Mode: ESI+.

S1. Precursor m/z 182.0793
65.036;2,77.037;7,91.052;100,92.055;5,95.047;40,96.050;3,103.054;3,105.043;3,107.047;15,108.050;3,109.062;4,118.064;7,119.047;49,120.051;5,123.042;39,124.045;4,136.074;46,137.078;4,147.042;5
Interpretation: Best ion formula, uncertain: C9H12NO3+. A better scan would help confirm this. Some main peaks are unassigned, so the spectrum may be mixed. tR 0.3 min.

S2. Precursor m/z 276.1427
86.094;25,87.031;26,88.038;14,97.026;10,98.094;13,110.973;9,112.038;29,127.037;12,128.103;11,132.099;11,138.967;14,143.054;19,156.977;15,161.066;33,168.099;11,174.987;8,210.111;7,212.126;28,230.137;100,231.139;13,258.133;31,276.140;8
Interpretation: Composition C12H22NO6+; not identified further. A better scan would help confirm this. tR 0.4 min.

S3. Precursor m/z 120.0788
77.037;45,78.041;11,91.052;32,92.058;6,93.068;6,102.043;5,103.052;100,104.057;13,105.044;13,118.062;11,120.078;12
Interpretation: Losses from the precursor: NH3 to 103.052. Tentative formulas, best first: C6H11NNa+ 0.18. tR 0.5 min.

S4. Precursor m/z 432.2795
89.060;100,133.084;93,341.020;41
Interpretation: [M+NH4]+ of C18H38O10; best candidate, uncertain: Nonaethylene glycol, OCCOCCOCCOCCOCCOCCOCCOCCOCCO. This ion alone may not settle the call. (p = 0.52). tR 3.0 min.
Peak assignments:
- 89.060 = C4H9O2+
- 133.084 = C6H13O3+

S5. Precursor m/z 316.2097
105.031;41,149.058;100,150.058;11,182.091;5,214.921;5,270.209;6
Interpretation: Best ion formula, uncertain: C16H30NO5+. A better scan would help confirm this. (p = 0.75). tR 3.1 min.
Peak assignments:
- 149.058 = C9H9O2+
- 270.209 = C15H28NO3+ (CH2O2 lost)

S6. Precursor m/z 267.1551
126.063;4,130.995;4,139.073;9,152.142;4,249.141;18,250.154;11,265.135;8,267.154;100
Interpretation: Composition C13H24NaO4+; not identified further. A better scan would help confirm this. tR 3.4 min.

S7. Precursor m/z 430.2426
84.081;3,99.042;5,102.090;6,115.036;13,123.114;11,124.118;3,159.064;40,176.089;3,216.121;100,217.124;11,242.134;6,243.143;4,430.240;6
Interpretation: Likely COC(=O)CCC(=O)OCCN1C(C)(C)CC(OC(=O)CCC(=O)OC)CC1(C)C (C21H35NO8, [M+H]+). Class: Carboxylic acids and derivatives. (p = 0.78). tR 3.4 min.
Peak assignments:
- 159.064 = C7H11O4+
- 216.121 = C10H18NO4+
- 430.240 = precursor
Structure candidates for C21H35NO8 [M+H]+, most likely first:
- COC(=O)CCC(=O)OCCN1C(C)(C)CC(OC(=O)CCC(=O)OC)CC1(C)C, p=78%
- other, p=22%

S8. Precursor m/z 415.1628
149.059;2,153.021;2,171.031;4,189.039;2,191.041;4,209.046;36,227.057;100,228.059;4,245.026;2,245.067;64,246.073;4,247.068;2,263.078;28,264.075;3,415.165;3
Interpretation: Tentative formulas, best first: C20H23N4O6+ 0.25. tR 3.6 min.

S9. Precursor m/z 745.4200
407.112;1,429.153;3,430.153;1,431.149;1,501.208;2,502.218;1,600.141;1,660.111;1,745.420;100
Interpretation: Best ion formula, uncertain: C32H66NaO17+. This ion alone may not settle the call. tR 3.6 min.

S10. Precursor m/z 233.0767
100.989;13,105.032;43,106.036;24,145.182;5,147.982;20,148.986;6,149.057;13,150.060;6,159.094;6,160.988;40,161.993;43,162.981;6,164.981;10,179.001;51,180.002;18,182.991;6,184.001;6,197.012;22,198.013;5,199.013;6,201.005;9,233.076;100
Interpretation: Composition C11H14NaO4+; not identified further. tR 3.7 min.

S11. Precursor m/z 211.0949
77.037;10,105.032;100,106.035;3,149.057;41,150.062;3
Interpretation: Likely 2-(2-Hydroxyethoxy)ethyl benzoate, O=C(OCCOCCO)c1ccccc1 (C11H14O4, [M+H]+). Class: Benzene and substituted derivatives. (p = 0.75). tR 3.8 min.
Peak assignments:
- 77.037 = C6H5+ phenyl
- 105.032 = C7H5O+ benzoyl
Structure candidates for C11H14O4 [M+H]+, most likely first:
- 2-(2-Hydroxyethoxy)ethyl benzoate, O=C(OCCOCCO)c1ccccc1, p=75%
- other, p=25%

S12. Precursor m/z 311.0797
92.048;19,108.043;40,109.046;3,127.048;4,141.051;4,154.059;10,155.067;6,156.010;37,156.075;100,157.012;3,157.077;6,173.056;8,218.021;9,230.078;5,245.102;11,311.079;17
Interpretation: Likely Sulfadimethoxine, COc1cc(NS(=O)(=O)c2ccc(N)cc2)nc(OC)n1 (C12H14N4O4S, [M+H]+). tR 3.9 min.

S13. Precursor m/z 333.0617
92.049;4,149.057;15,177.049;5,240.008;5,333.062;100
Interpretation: [M+Na]+ of C12H14N4O4S; best candidate, uncertain: Sulfadimethoxine, COc1cc(NS(=O)(=O)c2ccc(N)cc2)nc(OC)n1. This ion alone may not settle the call. (p = 0.55). tR 3.9 min.
Peak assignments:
- 177.049 = C9H9N2S+
- 333.062 = precursor

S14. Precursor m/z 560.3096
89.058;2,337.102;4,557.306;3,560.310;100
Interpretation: Best ion formula, uncertain: C27H46NO11+. Class: Steroids and steroid derivatives. A better scan would help confirm this. (p = 0.88). tR 4.0 min.
Peak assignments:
- 89.058 = C4H9O2+
- 560.310 = precursor

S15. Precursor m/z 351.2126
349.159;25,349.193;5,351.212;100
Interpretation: Best ion formula, uncertain: C18H32NaO5+. A better scan would help confirm this. tR 4.2 min.

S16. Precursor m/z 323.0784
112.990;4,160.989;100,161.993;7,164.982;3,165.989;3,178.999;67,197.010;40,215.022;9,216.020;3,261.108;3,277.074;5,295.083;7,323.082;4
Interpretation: Likely metal adduct ion. (p = 0.71). tR 4.6 min.

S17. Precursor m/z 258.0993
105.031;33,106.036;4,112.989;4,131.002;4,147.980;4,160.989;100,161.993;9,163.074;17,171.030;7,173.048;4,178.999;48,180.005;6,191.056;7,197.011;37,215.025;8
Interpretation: Likely metal adduct ion. (p = 0.55). tR 4.6 min.

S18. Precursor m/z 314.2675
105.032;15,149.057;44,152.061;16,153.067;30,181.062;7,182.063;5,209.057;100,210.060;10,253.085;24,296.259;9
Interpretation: Composition C18H36NO3+; not identified further. A better scan would help confirm this. Some main peaks are unassigned, so the spectrum may be mixed. tR 4.9 min.

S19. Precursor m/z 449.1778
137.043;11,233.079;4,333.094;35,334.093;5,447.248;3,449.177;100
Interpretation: Best ion formula, uncertain: C21H30NaO9+. A better scan would help confirm this. (p = 0.69). tR 5.1 min.
Peak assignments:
- 333.094 = C15H18NaO7+
- 449.177 = precursor

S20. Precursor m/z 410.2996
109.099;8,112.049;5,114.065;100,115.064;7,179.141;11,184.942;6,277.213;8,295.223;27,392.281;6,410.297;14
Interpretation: Best ion formula, uncertain: C22H40N3O4+. This ion alone may not settle the call. (p = 0.66). tR 5.1 min.
Peak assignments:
- 112.049 = C4H6N3O+
- 114.065 = C4H8N3O+
- 179.141 = C7H19N2O3+
- 277.213 = C13H29N2O4+

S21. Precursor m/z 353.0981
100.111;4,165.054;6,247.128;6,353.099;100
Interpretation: Best ion formula, uncertain: C18H18NaO6+. A better scan would help confirm this. tR 5.1 min.

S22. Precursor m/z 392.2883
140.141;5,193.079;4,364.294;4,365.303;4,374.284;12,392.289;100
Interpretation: Composition C22H38N3O3+; not identified further. A better scan would help confirm this. (p = 0.96). tR 5.2 min.
Peak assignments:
- 364.294 = C21H38N3O2+ (CO lost)
- 374.284 = C22H36N3O2+ (H2O lost)
- 392.289 = precursor
Structure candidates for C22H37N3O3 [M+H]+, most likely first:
- CCCCCC1N=C2NC(CCCCCCCO)CC3CCC(=C1C(=O)O)N23 (in silico), p=7%
- other, p=93%

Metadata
Organism: Homo sapiens
Acquired on: maXis
This injection: material: vaginal swab; treatment: after probiotic supplement; method: C18 RP-UHPLC, positive, Bruker maXis Impact; clinical group: pregnant
Title: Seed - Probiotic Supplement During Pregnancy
